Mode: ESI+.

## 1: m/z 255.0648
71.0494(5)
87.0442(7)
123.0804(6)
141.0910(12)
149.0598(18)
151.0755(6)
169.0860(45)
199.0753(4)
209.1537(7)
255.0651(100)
By mass alone: 141.0910 C8H13O2+, 87.0442 C4H7O2+, 71.0494 C4H7O+. No formula scored well. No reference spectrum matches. Eluted at 2.6 min.

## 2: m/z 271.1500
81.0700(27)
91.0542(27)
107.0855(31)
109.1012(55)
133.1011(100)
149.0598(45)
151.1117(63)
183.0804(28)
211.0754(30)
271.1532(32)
By mass alone: 133.1011 C10H13+, 109.1012 C8H13+, 107.0855 C8H11+, 91.0542 C7H7+, 81.0700 C6H9+. No formula scored well. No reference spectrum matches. Eluted at 2.6 min.

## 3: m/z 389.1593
55.0183(31) <C3H3O+>
89.0597(99) <C4H9O2+>
133.0859(62) <C6H13O3+>
137.0597(32) <C8H9O2+>
167.0704(37) <C9H11O3+>
175.0755(21) <C11H11O2+>
177.0546(56) <C10H9O3+>
181.0495(100) <C9H9O4+>
209.0809(56) <C11H13O4+>
389.1589(31) <C21H25O7+ precursor>
[M+H]+ of C21H24O7; a weak lead is Medioresil, COc1cc(C2OCC3C(c4cc(OC)c(O)c(OC)c4)OCC23)ccc1O or something close to it. Estimated probability 0.69. Eluted at 2.7 min.
Possible structures for C21H24O7 [M+H]+ (probability): Medioresil, COc1cc(C2OCC3C(c4cc(OC)c(O)c(OC)c4)OCC23)ccc1O, p=0.30; none of these, p=0.70

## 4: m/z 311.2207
73.0287(63) <C3H5O2+>
89.0597(78)
107.0855(87) <C8H11+>
123.0804(54) <C8H11O+>
125.0961(78) <C8H13O+>
127.1117(59) <C8H15O+>
175.1481(50) <C13H19+>
247.0723(75)
275.1996(54) <C18H27O2+ (loss of 2 H2O)>
292.2264(100)
Likely formula C18H30O4 ([M+H]+, ion C18H31O4+). Estimated probability 0.90. Eluted at 2.7 min.

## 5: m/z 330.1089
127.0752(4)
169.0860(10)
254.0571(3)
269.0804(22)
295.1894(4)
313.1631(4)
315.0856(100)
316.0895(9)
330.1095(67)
Likely metal adduct ion. Estimated probability 0.59. Eluted at 2.7 min.

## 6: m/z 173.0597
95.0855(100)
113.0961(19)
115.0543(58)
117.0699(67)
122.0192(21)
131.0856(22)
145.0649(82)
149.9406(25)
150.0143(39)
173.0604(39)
Ion formula C11H9O2+; adduct and structure open. Eluted at 2.7 min.

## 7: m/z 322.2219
81.0700(73) <C6H9+>
93.0699(86) <C7H9+>
95.0490(66) <C6H7O+>
95.0855(97) <C7H11+>
99.0441(67) <C5H7O2+>
107.0857(90) <C8H11+>
125.0962(69) <C8H13O+>
213.1593(92)
249.1458(66)
305.2220(100)
Best ion formula, uncertain: C15H32NO6+. Estimated probability 0.56. Eluted at 2.7 min.

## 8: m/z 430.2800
93.0699(32) <C7H9+>
99.0441(100) <C5H7O2+>
107.0855(32) <C8H11+>
109.0648(62) <C7H9O+>
123.0805(43) <C8H11O+>
125.0961(39) <C8H13O+>
127.0753(40) <C7H11O2+>
165.0910(58) <C10H13O2+>
183.1017(56) <C10H15O3+>
367.2116(31) <C20H31O6+ (loss of C2H9NO)>
Best ion formula, uncertain: C22H40NO7+. This ion alone may not settle the call. Estimated probability 0.87. Eluted at 2.7 min.

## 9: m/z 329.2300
89.0597(78)
123.0804(82) <C8H11O+>
125.0961(50) <C8H13O+>
127.1117(100) <C8H15O+>
133.0859(47)
155.1067(82) <C9H15O2+>
189.1273(94)
193.1587(50) <C13H21O+>
211.1691(81) <C13H23O2+>
275.2001(87) <C18H27O2+ (loss of 3 H2O)>
Likely formula C18H32O5 ([M+H]+, ion C18H33O5+). Estimated probability 0.83. Eluted at 2.8 min.

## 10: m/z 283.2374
89.0597(21)
133.0859(9)
151.1230(7) <C9H15N2+>
152.1309(4)
165.1387(2) <C10H17N2+>
239.1486(2)
247.2168(9) <C16H27N2+ (loss of 2 H2O)>
265.2272(34) <C16H29N2O+ (loss of H2O)>
266.2304(2)
283.2376(100) <C16H31N2O2+ precursor>
Best ion formula, uncertain: C16H31N2O2+. Estimated probability 0.59. Eluted at 2.8 min.

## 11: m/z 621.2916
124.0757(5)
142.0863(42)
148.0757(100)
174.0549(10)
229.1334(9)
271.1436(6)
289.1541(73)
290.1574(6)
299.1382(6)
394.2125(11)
By mass alone: 142.0863 C7H12NO2+, 124.0757 C7H10NO+. Tentative formulas, best first: C33H41N4O8+, score 0.15. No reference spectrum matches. Eluted at 2.8 min.

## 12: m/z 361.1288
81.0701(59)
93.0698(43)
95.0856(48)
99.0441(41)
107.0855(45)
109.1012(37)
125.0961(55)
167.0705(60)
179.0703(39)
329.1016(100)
Losses from the precursor: CH4O to 329.1016. By mass alone: 125.0961 C8H13O+, 109.1012 C8H13+, 107.0855 C8H11+, 99.0441 C5H7O2+, 95.0856 C7H11+, 93.0698 C7H9+, 81.0701 C6H9+. Tentative formulas, best first: C19H21O7+, score 0.44. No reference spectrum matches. Eluted at 2.8 min.

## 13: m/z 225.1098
83.0493(41) <C5H7O+>
99.0440(78) <C5H7O2+>
109.1012(22) <C8H13+>
137.0961(22) <C9H13O+ (loss of CH5NaO3)>
161.0963(22)
165.0911(22) <C10H13O2+ (loss of H5NaO2)>
193.0834(30) <C9H14NaO3+ (loss of CH4O)>
193.1699(70)
207.1374(21)
225.1099(100) <C10H18NaO4+ precursor>
Likely formula C10H18O4 ([M+Na]+, ion C10H18NaO4+). A better scan would help confirm this. Estimated probability 0.75. Eluted at 2.9 min.

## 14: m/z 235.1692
81.0336(59) <C5H5O+>
93.0699(35) <C7H9+>
107.0855(69) <C8H11+>
109.0284(100) <C6H5O2+>
145.0648(32)
147.1168(52) <C11H15+ (loss of C4H8O2)>
173.0598(35)
175.0755(40)
204.1749(33)
235.1689(61) <C15H23O2+ precursor>
Likely formula C15H22O2 ([M+H]+, ion C15H23O2+). Estimated probability 0.85. Eluted at 2.9 min.
Possible structures for C15H22O2 [M+H]+ (probability): Polygodial, CC1(C)CCCC2(C)C(C=O)C(C=O)=CCC12, p=0.14; none of these, p=0.86

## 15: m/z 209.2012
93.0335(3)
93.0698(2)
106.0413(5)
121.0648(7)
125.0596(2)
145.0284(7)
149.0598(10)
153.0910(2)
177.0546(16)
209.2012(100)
Ion formula C13H25N2+; adduct and structure open. A better scan would help confirm this. Eluted at 2.9 min.

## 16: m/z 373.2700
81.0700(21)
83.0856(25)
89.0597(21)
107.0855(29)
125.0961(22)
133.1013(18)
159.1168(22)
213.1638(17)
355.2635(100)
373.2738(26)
By mass alone: 159.1168 C12H15+, 133.1013 C10H13+, 125.0961 C8H13O+, 107.0855 C8H11+, 89.0597 C4H9O2+, 83.0856 C6H11+, 81.0700 C6H9+. No formula scored well. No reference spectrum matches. Eluted at 2.9 min.

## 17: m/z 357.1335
81.0701(41) <C6H9+>
95.0856(51) <C7H11+>
137.0598(100) <C8H9O2+>
151.0391(42) <C8H7O3+>
167.0703(47) <C9H11O3+>
203.0700(68) <C12H11O3+>
209.1169(44) <C12H17O3+>
307.0954(47) <C19H15O4+ (loss of CH6O2)>
327.1223(79) <C19H19O5+ (loss of CH2O)>
357.1331(54) <C20H21O6+ precursor>
Ion formula C20H21O6+; adduct and structure open. A better scan would help confirm this. Estimated probability 0.90. Eluted at 2.9 min.

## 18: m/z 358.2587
81.0700(17) <C6H9+>
95.0855(30) <C7H11+>
107.0855(14) <C8H11+>
121.1011(19) <C9H13+>
125.0962(14) <C8H13O+>
127.1116(19) <C8H15O+>
155.1065(16) <C9H15O2+>
209.1172(100)
277.1796(16) <C17H25O3+ (loss of C2H11NO2)>
295.1895(69) <C17H27O4+ (loss of C2H9NO)>
Best ion formula, uncertain: C19H36NO5+. Estimated probability 0.64. Eluted at 2.9 min.

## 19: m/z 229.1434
57.0340(14) <C3H5O+>
67.0546(58) <C5H7+>
81.0701(17) <C6H9+>
95.0856(14) <C7H11+>
109.1012(100) <C8H13+>
119.0855(16) <C9H11+>
147.1168(30) <C11H15+ (loss of CH6O4)>
165.1276(12) <C11H17O+ (loss of CH2O2 + H2O)>
173.1173(32) <C9H17O3+ (loss of C3H4O)>
229.1435(63) <C12H21O4+ precursor>
Likely formula C12H20O4 ([M+H]+, ion C12H21O4+). Estimated probability 0.88. Eluted at 2.9 min.

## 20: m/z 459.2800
59.0496(9) <C3H7O+>
73.0287(8) <C3H5O2+>
87.0442(8) <C4H7O2+>
89.0597(100) <C4H9O2+ from *CCOCCO>
93.0700(6) <C7H9+>
99.0441(10) <C5H7O2+>
107.0855(7) <C8H11+>
125.0961(9) <C8H13O+>
133.0859(52) <C6H13O3+ from *CCOCCOCCO>
177.1122(10) <C8H17O4+ from *CCOCCOCCOCCO>
[M+H]+ of C20H42O11, probably decaethylene glycol, OCCOCCOCCOCCOCCOCCOCCOCCOCCOCCO. Likely class: Organooxygen compounds. Estimated probability 0.82. Eluted at 2.9 min.
Possible structures for C20H42O11 [M+H]+ (probability): decaethylene glycol, OCCOCCOCCOCCOCCOCCOCCOCCOCCOCCO, p=0.82; none of these, p=0.18

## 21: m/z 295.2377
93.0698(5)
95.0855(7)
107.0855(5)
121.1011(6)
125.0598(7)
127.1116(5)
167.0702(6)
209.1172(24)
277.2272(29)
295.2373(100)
Losses from the precursor: H2O to 277.2272. By mass alone: 125.0598 C7H9O2+, 121.1011 C9H13+, 107.0855 C8H11+, 95.0855 C7H11+, 93.0698 C7H9+. No formula scored well. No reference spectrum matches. Eluted at 2.9 min.

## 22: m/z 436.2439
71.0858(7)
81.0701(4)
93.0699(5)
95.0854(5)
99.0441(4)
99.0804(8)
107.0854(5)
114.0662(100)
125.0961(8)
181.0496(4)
By mass alone: 125.0961 C8H13O+, 114.0662 C4H8N3O+, 99.0804 C6H11O+, 93.0699 C7H9+, 71.0858 C5H11+. Tentative formulas, best first: C22H34N3O6+, score 0.32. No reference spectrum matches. Eluted at 2.9 min.

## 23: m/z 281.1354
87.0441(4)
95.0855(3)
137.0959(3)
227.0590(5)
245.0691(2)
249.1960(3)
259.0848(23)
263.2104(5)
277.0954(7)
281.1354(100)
Best ion formula, uncertain: C13H22NaO5+. A better scan would help confirm this. Eluted at 3.0 min.

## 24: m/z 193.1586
93.0699(19) <C7H9+>
105.0699(30) <C8H9+ (loss of C5H12O)>
107.0855(26) <C8H11+ (loss of C5H10O)>
119.0855(22) <C9H11+ (loss of C4H10O)>
133.0647(27)
133.1011(46) <C10H13+ (loss of C3H8O)>
135.1168(100) <C10H15+ (loss of C3H6O)>
161.0597(44)
175.1481(43) <C13H19+ (loss of H2O)>
193.1584(19) <C13H21O+ precursor>
Likely formula C13H20O ([M+H]+, ion C13H21O+). Estimated probability 0.85. Eluted at 3.0 min.
Possible structures for C13H20O [M+H]+ (probability): CC(=O)CCC1=C(C)C=CCC1(C)C, p=0.17; 4-(6,6-dimethyl-2-bicyclo[3.1.1]hept-2-enyl)butan-2-one, CC(=O)CCC1=CCC2CC1C2(C)C, p=0.04; none of these, p=0.79

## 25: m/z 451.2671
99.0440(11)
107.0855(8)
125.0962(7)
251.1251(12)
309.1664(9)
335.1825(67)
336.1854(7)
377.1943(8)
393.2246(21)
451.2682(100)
Best ion formula, uncertain: C25H39O7+. A better scan would help confirm this. Eluted at 3.0 min.

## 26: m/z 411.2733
59.0496(59) <C3H7O+>
71.0494(32) <C4H7O+>
85.0649(51) <C5H9O+>
93.0699(33) <C7H9+>
99.0440(37) <C5H7O2+>
107.0855(65) <C8H11+>
109.0648(33) <C7H9O+>
123.0804(36) <C8H11O+>
125.0961(100) <C8H13O+>
143.1067(40) <C8H15O2+>
Likely formula C23H38O6 ([M+H]+, ion C23H39O6+). Estimated probability 0.90. Eluted at 3.0 min.

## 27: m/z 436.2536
83.0846(41) <C6H11+>
111.0804(29) <C7H11O+>
125.0961(49) <C8H13O+>
175.0965(51) <C8H15O4+>
189.1121(55) <C9H17O4+>
213.1121(69) <C11H17O4+>
227.1278(86) <C12H19O4+>
231.1226(100) <C11H19O5+>
245.1381(99) <C12H21O5+>
401.2169(58) <C20H33O8+ (loss of H2O + NH3)>
Best ion formula, uncertain: C20H38NO9+. Eluted at 3.0 min.

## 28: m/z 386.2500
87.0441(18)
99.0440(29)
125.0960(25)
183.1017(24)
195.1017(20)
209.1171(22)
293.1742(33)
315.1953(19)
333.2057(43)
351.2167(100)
By mass alone: 99.0440 C5H7O2+, 87.0441 C4H7O2+. No formula scored well. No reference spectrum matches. Eluted at 3.0 min.

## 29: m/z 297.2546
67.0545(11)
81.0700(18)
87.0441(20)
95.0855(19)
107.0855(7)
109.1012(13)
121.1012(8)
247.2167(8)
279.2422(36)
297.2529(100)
Tentative formulas, best first: C17H33N2O2+, score 0.76. Assuming C17H33N2O2+: main product ions: 279.2422 C17H31N2O+, 247.2167 C16H27N2+, 121.1012 C9H13+, 109.1012 C8H13+, 107.0855 C8H11+, 95.0855 C7H11+, 87.0441 C4H7O2+, 81.0700 C6H9+, 67.0545 C5H7+. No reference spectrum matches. Eluted at 3.0 min.

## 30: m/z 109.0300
53.0391(12) <C4H5+ (loss of C2O2)>
67.0545(8)
77.9989(6)
81.0336(100) <C5H5O+ (loss of CO)>
81.0699(4)
86.0064(8)
87.0040(74)
96.0092(8)
109.0284(35) <C6H5O2+ precursor>
Likely formula C6H4O2 ([M+H]+, ion C6H5O2+). Estimated probability 0.80. Eluted at 3.0 min.
Possible structures for C6H4O2 [M+H]+ (probability): 1,4-benzoquinone, O=C1C=CC(=O)C=C1, p=0.30; 1,2-Benzoquinone, O=C1C=CC=CC1=O, p=0.07; 7-oxabicyclo[2.2.1]hepta-3,5-dien-2-one, O=C1C=C2C=CC1O2, p=0.04; none of these, p=0.59

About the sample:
Source given for the study: environmental samples
MS platform: Q Exactive
Study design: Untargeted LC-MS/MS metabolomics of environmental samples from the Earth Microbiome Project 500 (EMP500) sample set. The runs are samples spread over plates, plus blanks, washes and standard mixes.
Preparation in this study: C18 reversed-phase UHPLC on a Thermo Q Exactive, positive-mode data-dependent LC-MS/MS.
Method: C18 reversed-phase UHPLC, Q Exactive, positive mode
Data set: EMP 500 Metabolomics
Tags: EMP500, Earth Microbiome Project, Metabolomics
